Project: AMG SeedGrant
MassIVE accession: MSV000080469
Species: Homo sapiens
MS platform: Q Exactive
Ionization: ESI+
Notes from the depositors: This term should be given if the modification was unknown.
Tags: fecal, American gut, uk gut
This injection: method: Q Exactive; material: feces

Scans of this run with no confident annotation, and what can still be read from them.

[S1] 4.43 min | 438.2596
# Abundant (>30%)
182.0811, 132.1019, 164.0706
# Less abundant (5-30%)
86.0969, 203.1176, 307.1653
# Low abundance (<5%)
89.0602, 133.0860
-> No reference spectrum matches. No confident formula. Low-mass fragments fit 132.1019 C6H14NO2+, 86.0969 C5H12N+.

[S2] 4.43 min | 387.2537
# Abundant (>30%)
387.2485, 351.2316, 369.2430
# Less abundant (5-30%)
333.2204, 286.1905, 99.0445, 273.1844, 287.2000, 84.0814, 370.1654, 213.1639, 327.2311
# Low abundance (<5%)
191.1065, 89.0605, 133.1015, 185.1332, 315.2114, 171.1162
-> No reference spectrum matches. No confident formula. Low-mass fragments fit 133.1015 C10H13+, 99.0445 C5H7O2+, 84.0814 C5H10N+.

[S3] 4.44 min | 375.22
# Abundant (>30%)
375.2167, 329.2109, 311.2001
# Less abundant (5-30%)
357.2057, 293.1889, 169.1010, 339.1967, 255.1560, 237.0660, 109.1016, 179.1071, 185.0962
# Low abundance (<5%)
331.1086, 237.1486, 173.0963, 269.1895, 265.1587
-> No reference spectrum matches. No confident formula. Low-mass fragments fit 169.1010 C13H13+, 109.1016 C8H13+.

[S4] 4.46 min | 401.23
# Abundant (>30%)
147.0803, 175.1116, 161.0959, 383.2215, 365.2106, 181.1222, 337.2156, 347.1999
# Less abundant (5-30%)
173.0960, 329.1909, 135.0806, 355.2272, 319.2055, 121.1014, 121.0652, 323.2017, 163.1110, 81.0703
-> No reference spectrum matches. No confident formula. Low-mass fragments fit 135.0806 C9H11O+, 121.1014 C9H13+, 121.0652 C8H9O+, 81.0703 C6H9+.

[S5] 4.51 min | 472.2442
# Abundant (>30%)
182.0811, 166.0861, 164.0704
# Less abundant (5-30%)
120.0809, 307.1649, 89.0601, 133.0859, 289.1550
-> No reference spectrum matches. No confident formula. Low-mass fragments fit 133.0859 C6H13O3+, 120.0809 C8H10N+, 89.0601 C4H9O2+.

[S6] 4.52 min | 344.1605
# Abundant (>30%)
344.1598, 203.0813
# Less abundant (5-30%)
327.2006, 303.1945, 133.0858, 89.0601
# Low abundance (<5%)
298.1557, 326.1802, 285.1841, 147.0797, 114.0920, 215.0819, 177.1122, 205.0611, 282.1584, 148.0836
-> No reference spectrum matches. No confident formula. Low-mass fragments fit 133.0858 C6H13O3+, 114.0920 C6H12NO+, 89.0601 C4H9O2+.

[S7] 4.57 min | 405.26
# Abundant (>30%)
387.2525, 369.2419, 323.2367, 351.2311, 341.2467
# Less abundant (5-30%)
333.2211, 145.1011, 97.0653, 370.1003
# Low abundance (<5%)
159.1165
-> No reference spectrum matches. No confident formula. Low-mass fragments fit 145.1011 C11H13+, 97.0653 C6H9O+.

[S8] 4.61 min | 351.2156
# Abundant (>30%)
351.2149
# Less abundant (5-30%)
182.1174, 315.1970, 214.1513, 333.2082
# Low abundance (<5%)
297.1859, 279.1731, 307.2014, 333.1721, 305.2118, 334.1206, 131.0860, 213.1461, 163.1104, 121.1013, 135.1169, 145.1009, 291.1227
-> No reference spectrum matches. No confident formula. Low-mass fragments fit 145.1009 C11H13+, 135.1169 C10H15+, 131.0860 C10H11+, 121.1013 C9H13+.
